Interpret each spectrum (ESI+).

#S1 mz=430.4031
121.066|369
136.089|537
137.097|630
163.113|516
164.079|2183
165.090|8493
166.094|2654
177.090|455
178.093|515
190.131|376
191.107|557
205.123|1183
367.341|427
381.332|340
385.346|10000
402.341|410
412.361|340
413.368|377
Tentative composition C29H52NO+. Elutes at 342 s.

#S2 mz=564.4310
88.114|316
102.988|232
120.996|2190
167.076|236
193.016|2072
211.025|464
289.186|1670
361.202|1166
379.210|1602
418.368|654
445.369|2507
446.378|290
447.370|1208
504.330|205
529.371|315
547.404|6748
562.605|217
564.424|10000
Precursor loses NH3 to 547.404. Ranked ion formulas (unconfirmed): C30H62NO6S+, score 0.22. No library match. Elutes at 345 s.

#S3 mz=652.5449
141.091|675 C8H13O2+
261.224|1443 C18H29O+
277.219|541 C18H29O2+
313.282|1078
335.262|1487
337.275|522 C21H37O3+
339.265|449
339.288|4497 C21H39O3+
351.257|685
353.267|1373 C21H37O4+
379.250|632
589.491|2463
599.495|2939
617.514|10000 C39H69O5+
634.508|613
635.395|1023
635.468|614
652.550|4978 C39H74NO6+ (precursor)
Tentative composition C39H74NO6+. Elutes at 346 s.

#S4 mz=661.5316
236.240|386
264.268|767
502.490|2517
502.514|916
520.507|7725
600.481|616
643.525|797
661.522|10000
Precursor loses H2O to 643.525. Ranked ion formulas (unconfirmed): C36H73N2O8+, score 0.47; C43H69N2O3+, score 0.22. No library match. Elutes at 351 s.

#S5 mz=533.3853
113.059|432 C6H9O2+
137.060|221 C8H9O2+
139.076|234 C8H11O2+
155.070|923 C8H11O3+
171.139|503 C10H19O2+
207.137|1810 C13H19O2+
211.136|228
225.992|640
235.132|905 C14H19O3+
237.152|192
244.001|180
253.141|588
254.006|187
263.237|318 C18H31O+
279.233|286 C18H31O2+
492.289|1967
515.382|961
533.384|10000 C32H53O6+ (precursor)
Composition C32H53O6+; not identified further. Elutes at 359 s.

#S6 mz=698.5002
119.085|1743 C9H11+
337.273|373
681.470|10000 C42H65O7+
698.498|5894 C42H68NO7+ (precursor)
Tentative composition C42H68NO7+. Elutes at 361 s.
Possible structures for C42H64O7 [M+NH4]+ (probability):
  CCCCCCCCCCCCCCCCCC(=O)OCC(O)C1OC(c2ccc(C)c(C)c2)OC2COC(c3ccc(C)c(C)c3)OC21 14%
  none of these 86%

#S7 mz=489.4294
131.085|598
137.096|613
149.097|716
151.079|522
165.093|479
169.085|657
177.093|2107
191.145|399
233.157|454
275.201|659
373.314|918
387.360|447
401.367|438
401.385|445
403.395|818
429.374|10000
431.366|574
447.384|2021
Precursor loses C3H6 to 447.384. Ranked ion formulas (unconfirmed): C32H57O3+, score 0.80. The first would be C32H56O3 as [M+H]+. Under C32H57O3+: peaks explained: 447.384 C29H51O3+, 429.374 C29H49O2+, 403.395 C28H51O+, 387.360 C27H47O+, 373.314 C25H41O2+, 275.201 C18H27O2+, 177.093 C11H13O2+, 169.085 C9H13O3+, 165.093 C10H13O2+, 149.097 C10H13O+, 137.096 C9H13O+, 131.085 C10H11+. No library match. Elutes at 363 s.

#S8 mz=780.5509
146.982|125 C2H5NaO4P+
575.508|307
597.488|1151
721.481|1532 C39H71NaO8P+
780.554|10000 C42H80NNaO8P+ (precursor)
C42H80NNaO8P+; most likely C42H80NO8P as [M+Na]+. No structure assigned. Class: Glycerophospholipids. Elutes at 363 s.

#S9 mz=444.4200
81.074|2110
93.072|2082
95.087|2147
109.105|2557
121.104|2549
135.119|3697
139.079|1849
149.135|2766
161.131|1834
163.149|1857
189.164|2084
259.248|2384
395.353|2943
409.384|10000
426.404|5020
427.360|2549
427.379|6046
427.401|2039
Composition C30H54NO+; not identified further. Elutes at 365 s.

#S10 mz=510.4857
224.238|339
236.238|2703 C16H30N+
264.269|2039 C18H34N+
282.282|385
451.356|641
469.365|10000
492.480|6016 C32H62NO2+
510.490|1381 C32H64NO3+ (precursor)
Composition C32H64NO3+; not identified further. Class: Sphingolipids. Elutes at 365 s.

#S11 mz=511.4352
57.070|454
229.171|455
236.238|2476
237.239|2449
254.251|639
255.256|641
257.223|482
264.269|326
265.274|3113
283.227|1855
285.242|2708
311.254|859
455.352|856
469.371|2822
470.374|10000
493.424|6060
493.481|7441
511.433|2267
Composition C31H59O5+; not identified further. Some main peaks are unassigned, so the spectrum may be mixed. Elutes at 365 s.

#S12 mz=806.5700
146.982|98 C2H5NaO4P+
479.374|59
533.347|51
601.519|251
623.503|1160
747.494|1456 C41H73NaO8P+
771.589|78
806.569|10000 C44H82NNaO8P+ (precursor)
Likely the lipid PC 36:3 (C44H82NO8P, [M+Na]+). Elutes at 374 s.

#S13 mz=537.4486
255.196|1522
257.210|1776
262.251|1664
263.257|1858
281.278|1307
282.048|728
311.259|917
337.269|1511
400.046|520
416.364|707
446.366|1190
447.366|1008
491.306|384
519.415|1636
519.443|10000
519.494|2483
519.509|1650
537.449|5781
C33H61O5+; most likely C33H60O5 as [M+H]+. No structure assigned. Elutes at 379 s.

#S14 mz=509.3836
113.060|666 C6H9O2+
137.059|225
155.071|1394 C8H11O3+
171.139|865 C10H19O2+
189.123|136
189.138|141
193.087|146 C11H13O3+
207.138|1840 C13H19O2+
217.128|163
235.132|1039 C14H19O3+
237.143|126
239.236|258 C16H31O+
253.146|973 C14H21O4+
311.290|123
367.286|578 C22H39O4+
491.370|609
491.394|299
509.385|10000 C30H53O6+ (precursor)
C30H53O6+; most likely C30H52O6 as [M+H]+. No structure assigned. Elutes at 385 s.

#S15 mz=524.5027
224.239|593 C15H30N+
236.236|2666 C16H30N+
238.246|305
238.258|458
250.253|7988 C17H32N+
264.265|643
268.268|1065
476.487|576 C32H62NO+
479.377|578
488.488|2188
489.472|1168
506.494|10000 C33H64NO2+
524.501|5137 C33H66NO3+ (precursor)
Tentatively the lipid Cer 33:1;O2 (C33H65NO3, [M+H]+). Elutes at 386 s.

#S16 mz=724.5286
203.180|368 C15H23+
266.285|435 C18H36N+
269.228|309 C20H29+
279.269|365 C19H35O+
361.275|7358 C23H37O3+
364.262|4663
484.282|748 C25H43NO6P+
583.510|2673 C39H67O3+
706.518|374 C41H73NO6P+
724.527|10000 C41H75NO7P+ (precursor)
Tentatively the lipid PE O-36:5 (C41H74NO7P, [M+H]+). Elutes at 390 s.

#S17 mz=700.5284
266.283|357 C18H36N+
279.269|392 C19H35O+
311.258|243
337.274|8042 C21H37O3+
364.261|4150
460.282|532 C23H43NO6P+
559.508|2383 C37H67O3+
682.517|293
700.527|10000 C39H75NO7P+ (precursor)
Tentatively the lipid PE O-34:3 (C39H74NO7P, [M+H]+). Elutes at 391 s.

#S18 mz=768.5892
184.074|1956 C5H15NO4P+
579.535|161 C37H71O4+
627.538|1242 C41H71O4+
768.589|10000 C44H83NO7P+ (precursor)
Likely the lipid PC O-36:4 (C44H82NO7P, [M+H]+). Elutes at 392 s.

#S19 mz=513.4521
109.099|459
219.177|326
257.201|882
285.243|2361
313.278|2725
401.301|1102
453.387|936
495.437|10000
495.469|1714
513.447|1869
Composition C31H61O5+; not identified further. Another ion of the same compound would help confirm this. Elutes at 399 s.

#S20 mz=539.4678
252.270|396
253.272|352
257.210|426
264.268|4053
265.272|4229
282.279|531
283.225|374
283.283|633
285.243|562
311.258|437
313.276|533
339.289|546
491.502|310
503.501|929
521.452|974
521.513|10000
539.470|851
Tentative composition C33H63O5+. Some main peaks are unassigned, so the spectrum may be mixed. Elutes at 403 s.

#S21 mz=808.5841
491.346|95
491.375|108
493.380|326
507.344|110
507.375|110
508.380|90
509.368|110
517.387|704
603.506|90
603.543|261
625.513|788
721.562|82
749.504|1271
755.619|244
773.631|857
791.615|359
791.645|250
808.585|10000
Tentative composition C46H83NO8P+. Elutes at 404 s.

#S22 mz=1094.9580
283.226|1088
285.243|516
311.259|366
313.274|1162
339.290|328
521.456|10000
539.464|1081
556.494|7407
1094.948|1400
Composition C66H128NO10+; not identified further. Another ion of the same compound would help confirm this. Some main peaks are unassigned, so the spectrum may be mixed. Elutes at 408 s.

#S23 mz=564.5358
250.255|387
262.254|4431 C18H32N+
264.269|2620 C18H34N+
280.265|624 C18H34NO+
282.280|323
528.516|931 C36H66NO+
546.525|10000 C36H68NO2+
564.536|1904 C36H70NO3+ (precursor)
Tentatively the lipid Cer 36:2;O2 (C36H69NO3, [M+H]+). Elutes at 412 s.

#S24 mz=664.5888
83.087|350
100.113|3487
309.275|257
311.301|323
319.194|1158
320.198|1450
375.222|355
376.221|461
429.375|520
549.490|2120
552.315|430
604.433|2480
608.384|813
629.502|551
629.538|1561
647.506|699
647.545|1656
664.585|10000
Tentative composition C41H78NO5+. A better scan would help confirm this. Elutes at 414 s.

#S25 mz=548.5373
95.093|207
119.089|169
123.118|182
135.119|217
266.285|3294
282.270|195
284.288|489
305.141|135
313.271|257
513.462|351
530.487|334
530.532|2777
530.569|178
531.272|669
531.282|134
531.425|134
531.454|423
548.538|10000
Low-mass fragments fit 123.118 C9H15+. Ranked ion formulas (unconfirmed): C36H70NO2+, score 0.30. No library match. Elutes at 419 s.

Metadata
Species: Homo sapiens
Sample: time: 7 days; material: white adipose tissue; dose: 1 uM; method: positive ion mode
Data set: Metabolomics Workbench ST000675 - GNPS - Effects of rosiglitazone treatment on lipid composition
